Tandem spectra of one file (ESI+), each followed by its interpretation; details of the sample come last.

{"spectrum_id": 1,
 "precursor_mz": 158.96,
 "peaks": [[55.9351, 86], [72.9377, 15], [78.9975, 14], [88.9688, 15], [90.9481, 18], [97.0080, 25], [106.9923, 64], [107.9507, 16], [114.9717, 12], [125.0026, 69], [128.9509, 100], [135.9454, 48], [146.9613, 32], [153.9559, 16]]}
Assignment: Reads as inorganic or metal-containing ion. (p = 0.80). Retention 66 s.

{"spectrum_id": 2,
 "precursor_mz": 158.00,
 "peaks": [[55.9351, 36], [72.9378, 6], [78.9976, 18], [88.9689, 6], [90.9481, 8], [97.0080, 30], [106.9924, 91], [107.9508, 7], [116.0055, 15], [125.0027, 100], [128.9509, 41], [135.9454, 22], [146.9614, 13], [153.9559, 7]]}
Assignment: Reads as inorganic or metal-containing ion. (p = 0.80). Retention 67 s.

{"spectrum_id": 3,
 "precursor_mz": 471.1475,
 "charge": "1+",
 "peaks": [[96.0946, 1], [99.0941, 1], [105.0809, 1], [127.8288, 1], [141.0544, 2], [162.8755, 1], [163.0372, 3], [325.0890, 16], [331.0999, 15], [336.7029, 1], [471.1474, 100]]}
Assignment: By mass alone: 141.0544 C7H9O3+. No formula scored well. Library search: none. Retention 68 s.

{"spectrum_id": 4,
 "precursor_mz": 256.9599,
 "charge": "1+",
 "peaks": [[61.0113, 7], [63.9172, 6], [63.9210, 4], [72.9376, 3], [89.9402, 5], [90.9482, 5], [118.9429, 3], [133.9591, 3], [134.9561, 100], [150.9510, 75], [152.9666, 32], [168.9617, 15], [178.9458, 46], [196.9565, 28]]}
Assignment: Reads as inorganic or metal-containing ion. (p = 0.80). Retention 68 s.

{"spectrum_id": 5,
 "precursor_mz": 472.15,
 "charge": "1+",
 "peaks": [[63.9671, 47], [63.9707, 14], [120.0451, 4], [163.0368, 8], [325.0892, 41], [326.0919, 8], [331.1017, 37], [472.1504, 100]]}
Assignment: Ion formula probably C19H28NaO12+. The selected precursor is its M+1 isotope peak. (p = 0.86). Retention 68 s.

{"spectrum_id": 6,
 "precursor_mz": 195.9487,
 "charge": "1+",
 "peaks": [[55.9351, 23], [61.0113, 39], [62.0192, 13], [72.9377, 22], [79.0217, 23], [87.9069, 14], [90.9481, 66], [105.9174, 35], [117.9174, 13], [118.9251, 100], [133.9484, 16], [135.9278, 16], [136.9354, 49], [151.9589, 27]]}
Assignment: Reads as inorganic or metal-containing ion. (p = 0.80). Retention 69 s.

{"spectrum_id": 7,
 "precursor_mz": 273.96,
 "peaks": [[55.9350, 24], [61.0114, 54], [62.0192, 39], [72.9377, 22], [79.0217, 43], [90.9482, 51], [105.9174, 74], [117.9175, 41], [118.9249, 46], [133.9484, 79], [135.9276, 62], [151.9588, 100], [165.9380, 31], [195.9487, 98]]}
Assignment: Reads as inorganic or metal-containing ion. (p = 0.80). Retention 69 s.

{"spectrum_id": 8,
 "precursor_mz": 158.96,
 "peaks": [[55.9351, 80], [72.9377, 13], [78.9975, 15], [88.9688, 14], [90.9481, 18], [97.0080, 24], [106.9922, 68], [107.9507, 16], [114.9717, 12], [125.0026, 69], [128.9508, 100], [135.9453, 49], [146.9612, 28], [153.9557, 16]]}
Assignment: Reads as inorganic or metal-containing ion. (p = 0.80). Retention 69 s.

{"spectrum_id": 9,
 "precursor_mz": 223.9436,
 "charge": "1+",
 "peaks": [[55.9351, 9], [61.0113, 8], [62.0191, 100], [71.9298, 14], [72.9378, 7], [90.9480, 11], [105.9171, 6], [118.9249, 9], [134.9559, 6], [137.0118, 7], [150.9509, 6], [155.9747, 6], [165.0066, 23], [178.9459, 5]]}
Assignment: Reads as inorganic or metal-containing ion. (p = 0.80). Retention 70 s.

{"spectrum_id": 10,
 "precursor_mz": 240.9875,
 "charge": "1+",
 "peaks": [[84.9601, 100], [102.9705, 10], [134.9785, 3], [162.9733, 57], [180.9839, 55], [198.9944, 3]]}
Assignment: Reads as inorganic or metal-containing ion. (p = 0.80). Retention 70 s.

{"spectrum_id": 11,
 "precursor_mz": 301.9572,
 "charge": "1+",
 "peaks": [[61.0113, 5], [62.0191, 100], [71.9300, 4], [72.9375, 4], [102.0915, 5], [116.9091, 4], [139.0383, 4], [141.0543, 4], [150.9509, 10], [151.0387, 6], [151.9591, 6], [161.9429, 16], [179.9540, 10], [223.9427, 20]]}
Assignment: Reads as inorganic or metal-containing ion. (p = 0.80). Retention 70 s.

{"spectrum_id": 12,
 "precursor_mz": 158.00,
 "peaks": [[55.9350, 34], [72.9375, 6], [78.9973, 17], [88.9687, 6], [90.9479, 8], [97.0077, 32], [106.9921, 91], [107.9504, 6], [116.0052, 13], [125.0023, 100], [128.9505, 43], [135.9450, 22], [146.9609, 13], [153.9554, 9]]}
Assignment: Reads as inorganic or metal-containing ion. (p = 0.80). Retention 71 s.

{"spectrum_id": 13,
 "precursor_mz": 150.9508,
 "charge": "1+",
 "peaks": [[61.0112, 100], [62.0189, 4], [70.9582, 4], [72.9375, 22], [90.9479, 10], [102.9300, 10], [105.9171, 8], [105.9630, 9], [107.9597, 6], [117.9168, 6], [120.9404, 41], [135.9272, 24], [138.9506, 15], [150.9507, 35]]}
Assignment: Reads as inorganic or metal-containing ion. (p = 0.80). Retention 71 s.

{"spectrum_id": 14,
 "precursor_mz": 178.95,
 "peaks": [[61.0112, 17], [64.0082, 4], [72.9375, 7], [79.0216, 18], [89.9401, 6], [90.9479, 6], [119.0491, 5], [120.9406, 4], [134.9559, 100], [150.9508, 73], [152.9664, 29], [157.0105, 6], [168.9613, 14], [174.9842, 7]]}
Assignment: Reads as inorganic or metal-containing ion. (p = 0.80). Retention 71 s.

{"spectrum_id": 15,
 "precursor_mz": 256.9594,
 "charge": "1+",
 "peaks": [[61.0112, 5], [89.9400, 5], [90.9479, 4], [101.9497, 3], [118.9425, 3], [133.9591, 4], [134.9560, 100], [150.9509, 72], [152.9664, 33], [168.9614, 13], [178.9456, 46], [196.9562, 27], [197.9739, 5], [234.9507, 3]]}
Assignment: Reads as inorganic or metal-containing ion. (p = 0.80). Retention 72 s.

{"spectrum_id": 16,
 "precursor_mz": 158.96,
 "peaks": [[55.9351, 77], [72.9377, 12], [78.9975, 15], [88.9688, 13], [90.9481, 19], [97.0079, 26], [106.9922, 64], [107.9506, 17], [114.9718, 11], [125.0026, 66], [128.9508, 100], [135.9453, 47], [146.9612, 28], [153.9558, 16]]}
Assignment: Reads as inorganic or metal-containing ion. (p = 0.80). Retention 73 s.

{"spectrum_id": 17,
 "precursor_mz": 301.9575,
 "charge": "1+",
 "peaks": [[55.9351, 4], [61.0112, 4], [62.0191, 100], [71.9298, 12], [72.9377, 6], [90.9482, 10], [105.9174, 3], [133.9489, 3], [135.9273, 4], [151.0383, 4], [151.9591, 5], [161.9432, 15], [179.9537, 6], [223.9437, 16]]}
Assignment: Reads as inorganic or metal-containing ion. (p = 0.80). Retention 74 s.

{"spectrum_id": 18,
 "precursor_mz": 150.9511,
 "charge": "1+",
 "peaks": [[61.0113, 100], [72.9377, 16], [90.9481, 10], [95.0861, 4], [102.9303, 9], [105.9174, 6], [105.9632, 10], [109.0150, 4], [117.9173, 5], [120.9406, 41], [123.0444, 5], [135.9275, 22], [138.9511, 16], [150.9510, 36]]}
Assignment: Reads as inorganic or metal-containing ion. A better scan would help confirm this. (p = 0.78). Retention 74 s.

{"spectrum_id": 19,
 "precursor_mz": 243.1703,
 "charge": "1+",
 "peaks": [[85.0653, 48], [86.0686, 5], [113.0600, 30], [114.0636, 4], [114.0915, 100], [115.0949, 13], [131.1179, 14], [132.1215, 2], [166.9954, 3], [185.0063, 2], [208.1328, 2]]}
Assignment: By mass alone: 131.1179 C6H15N2O+, 114.0915 C6H12NO+, 113.0600 C6H9O2+, 85.0653 C5H9O+. No formula scored well. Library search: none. Retention 75 s.

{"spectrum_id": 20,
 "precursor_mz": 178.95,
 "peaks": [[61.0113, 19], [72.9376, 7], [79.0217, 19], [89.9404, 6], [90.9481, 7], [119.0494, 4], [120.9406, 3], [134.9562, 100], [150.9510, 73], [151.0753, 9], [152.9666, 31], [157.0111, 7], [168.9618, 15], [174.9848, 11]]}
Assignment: Reads as inorganic or metal-containing ion. (p = 0.80). Retention 75 s.

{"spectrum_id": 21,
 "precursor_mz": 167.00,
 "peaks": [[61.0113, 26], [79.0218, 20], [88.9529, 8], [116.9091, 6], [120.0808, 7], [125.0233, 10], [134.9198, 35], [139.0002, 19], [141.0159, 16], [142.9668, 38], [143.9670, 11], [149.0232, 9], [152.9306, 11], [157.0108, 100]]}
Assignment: No formula scored well. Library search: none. Retention 75 s.

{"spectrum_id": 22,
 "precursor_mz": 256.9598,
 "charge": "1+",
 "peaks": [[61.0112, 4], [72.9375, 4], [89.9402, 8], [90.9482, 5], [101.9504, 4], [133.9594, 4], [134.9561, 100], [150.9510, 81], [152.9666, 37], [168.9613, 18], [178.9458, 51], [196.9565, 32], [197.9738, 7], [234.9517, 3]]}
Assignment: Reads as inorganic or metal-containing ion. (p = 0.80). Retention 75 s.

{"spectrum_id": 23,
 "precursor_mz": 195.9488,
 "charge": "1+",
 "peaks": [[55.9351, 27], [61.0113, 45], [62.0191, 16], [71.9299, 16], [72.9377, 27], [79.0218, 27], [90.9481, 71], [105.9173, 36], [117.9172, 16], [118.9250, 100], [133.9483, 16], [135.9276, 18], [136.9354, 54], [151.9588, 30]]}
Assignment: Reads as inorganic or metal-containing ion. (p = 0.80). Retention 76 s.

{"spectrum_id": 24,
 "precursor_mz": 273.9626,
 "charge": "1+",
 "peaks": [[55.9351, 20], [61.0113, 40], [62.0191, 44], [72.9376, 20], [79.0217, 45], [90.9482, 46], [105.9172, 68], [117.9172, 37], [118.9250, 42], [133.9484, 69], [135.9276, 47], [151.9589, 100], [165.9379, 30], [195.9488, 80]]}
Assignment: Reads as inorganic or metal-containing ion. (p = 0.80). Retention 76 s.

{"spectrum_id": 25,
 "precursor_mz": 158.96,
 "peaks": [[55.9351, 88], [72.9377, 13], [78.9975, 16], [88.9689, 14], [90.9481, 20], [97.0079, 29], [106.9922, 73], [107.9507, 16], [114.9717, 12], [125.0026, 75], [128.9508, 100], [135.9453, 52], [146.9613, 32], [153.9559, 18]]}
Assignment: Reads as inorganic or metal-containing ion. (p = 0.80). Retention 76 s.

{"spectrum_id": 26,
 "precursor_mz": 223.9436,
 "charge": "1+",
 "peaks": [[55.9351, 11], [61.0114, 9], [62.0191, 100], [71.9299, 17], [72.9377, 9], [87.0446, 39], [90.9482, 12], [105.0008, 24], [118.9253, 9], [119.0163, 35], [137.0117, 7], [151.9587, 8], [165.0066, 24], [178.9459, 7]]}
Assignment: Reads as inorganic or metal-containing ion. (p = 0.80). Retention 77 s.

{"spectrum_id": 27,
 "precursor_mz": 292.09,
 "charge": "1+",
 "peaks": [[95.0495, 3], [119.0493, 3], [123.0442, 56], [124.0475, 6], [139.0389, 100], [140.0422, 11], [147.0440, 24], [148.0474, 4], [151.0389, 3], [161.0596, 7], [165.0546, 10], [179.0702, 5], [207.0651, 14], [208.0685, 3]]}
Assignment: [M+H]+ of C15H14O6, probably epicatechin, Oc1cc(O)c2c(c1)OC(c1ccc(O)c(O)c1)C(O)C2. The selected precursor is its M+1 isotope peak. (p = 0.77). Retention 77 s.

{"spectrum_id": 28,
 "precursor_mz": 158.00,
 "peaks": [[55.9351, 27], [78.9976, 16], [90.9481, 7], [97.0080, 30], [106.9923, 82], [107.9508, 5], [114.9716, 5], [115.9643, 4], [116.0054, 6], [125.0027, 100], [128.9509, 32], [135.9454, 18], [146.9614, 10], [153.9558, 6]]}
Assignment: Reads as inorganic or metal-containing ion. (p = 0.80). Retention 77 s.

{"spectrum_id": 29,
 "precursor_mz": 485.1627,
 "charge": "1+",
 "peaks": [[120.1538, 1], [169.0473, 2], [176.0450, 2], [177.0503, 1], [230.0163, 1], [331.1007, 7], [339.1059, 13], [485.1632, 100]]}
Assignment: No formula scored well. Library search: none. Retention 80 s.

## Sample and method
Organism: Euphorbiaceae
Mass spectrometer: Q-Exactive Plus
Preparation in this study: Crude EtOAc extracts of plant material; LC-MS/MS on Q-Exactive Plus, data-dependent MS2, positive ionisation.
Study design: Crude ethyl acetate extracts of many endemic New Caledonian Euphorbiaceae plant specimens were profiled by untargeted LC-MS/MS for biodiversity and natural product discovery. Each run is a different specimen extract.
Method: Q-Exactive Plus, ddMS2, positive mode
Material: plant crude extract
Extract: ethyl acetate
Setting: New Caledonia
Title: New Caledonian Euphorbiaceae part2
